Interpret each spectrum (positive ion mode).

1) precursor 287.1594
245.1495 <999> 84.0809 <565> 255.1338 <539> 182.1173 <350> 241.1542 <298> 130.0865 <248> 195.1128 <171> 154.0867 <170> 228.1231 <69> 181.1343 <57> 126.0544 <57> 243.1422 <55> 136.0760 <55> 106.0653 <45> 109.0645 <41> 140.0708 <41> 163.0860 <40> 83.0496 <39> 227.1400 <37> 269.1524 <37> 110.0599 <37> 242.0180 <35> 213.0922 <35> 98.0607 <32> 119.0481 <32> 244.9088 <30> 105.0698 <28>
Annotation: Fragments with one fitting formula: 154.0867 C8H12NO2+, 136.0760 C8H10NO+, 130.0865 C6H12NO2+, 84.0809 C5H10N+. Retention time: 130 s.

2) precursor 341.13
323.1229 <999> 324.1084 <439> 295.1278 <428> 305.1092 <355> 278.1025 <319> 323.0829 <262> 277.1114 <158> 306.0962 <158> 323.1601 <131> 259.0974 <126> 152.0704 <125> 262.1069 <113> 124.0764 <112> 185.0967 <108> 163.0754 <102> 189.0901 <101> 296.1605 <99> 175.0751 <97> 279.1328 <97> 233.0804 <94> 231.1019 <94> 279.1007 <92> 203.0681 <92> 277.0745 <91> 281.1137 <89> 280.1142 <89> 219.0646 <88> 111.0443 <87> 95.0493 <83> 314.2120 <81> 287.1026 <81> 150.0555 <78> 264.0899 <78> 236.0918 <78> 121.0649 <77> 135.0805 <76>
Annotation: Fragments with one fitting formula: 152.0704 C8H10NO2+, 135.0805 C9H11O+, 121.0649 C8H9O+, 111.0443 C6H7O2+, 95.0493 C6H7O+. Retention time: 134 s.

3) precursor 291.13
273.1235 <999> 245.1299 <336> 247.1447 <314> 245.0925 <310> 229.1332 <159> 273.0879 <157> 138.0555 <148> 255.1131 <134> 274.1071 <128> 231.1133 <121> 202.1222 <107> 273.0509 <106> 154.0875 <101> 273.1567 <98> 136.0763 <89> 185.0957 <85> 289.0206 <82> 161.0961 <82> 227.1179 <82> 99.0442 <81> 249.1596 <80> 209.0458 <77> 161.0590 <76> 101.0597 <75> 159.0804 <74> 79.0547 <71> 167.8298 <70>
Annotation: Fragments with one fitting formula: 136.0763 C8H10NO+, 101.0597 C5H9O2+, 99.0442 C5H7O2+, 79.0547 C6H7+. Retention time: 136 s.

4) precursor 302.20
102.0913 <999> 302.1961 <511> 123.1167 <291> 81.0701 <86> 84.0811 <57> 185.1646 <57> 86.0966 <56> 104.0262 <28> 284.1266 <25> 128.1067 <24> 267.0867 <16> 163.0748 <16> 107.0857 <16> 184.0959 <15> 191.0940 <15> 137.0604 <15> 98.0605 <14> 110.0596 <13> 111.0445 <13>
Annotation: Fragments with one fitting formula: 123.1167 C9H15+, 102.0913 C5H12NO+, 86.0966 C5H12N+, 84.0811 C5H10N+, 81.0701 C6H9+. Retention time: 143 s.

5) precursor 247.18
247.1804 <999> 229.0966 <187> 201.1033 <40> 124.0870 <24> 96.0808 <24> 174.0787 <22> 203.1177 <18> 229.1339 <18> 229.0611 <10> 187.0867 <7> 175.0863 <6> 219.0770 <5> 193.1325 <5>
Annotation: Fragments with one fitting formula: 96.0808 C6H10N+. Retention time: 144 s.

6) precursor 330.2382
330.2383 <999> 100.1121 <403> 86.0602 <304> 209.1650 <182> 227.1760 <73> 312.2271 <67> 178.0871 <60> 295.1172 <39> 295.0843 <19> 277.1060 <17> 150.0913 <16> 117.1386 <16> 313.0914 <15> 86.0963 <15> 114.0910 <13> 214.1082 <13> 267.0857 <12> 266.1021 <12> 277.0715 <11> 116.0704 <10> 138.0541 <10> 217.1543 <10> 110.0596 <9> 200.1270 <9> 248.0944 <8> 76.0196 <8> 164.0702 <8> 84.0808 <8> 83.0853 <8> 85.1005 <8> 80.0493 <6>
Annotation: Fragments with one fitting formula: 100.1121 C6H14N+, 86.0602 C4H8NO+. Retention time: 147 s.

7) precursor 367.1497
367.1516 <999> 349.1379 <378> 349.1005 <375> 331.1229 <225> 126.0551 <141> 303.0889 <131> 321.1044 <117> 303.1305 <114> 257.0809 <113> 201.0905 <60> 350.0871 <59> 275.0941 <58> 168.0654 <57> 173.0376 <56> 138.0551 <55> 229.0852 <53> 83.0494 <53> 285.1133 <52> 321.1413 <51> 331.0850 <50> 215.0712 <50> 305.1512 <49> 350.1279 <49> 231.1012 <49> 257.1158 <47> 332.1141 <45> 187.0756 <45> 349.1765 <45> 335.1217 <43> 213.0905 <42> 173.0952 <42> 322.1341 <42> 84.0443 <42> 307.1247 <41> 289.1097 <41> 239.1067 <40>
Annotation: Fragments with one fitting formula: 168.0654 C8H10NO3+, 138.0551 C7H8NO2+, 126.0551 C6H8NO2+, 84.0443 C4H6NO+, 83.0494 C5H7O+. Retention time: 148 s.

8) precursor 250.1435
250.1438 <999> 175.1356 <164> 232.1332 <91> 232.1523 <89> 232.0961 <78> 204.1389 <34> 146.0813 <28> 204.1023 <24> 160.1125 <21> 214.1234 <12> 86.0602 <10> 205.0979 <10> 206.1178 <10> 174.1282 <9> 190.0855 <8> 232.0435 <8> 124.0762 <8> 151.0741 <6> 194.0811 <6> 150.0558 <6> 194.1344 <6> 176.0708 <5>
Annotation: Fragments with one fitting formula: 174.1282 C12H16N+, 160.1125 C11H14N+, 146.0813 C6H12NO3+, 86.0602 C4H8NO+. Retention time: 152 s.

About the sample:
Source given for the study: environmental samples
Instrument: Q Exactive
Preparation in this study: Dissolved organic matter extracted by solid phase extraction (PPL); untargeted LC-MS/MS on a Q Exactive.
Extract: solid phase extraction PPL
Material: coral reef dissolved organic matter (PPL extract)
Setting: coral reef incubation experiment
Dataset: Coral reef DOM - REACTOME Hawaii 2017
Tags: Coral, Incubation, Marine DOM
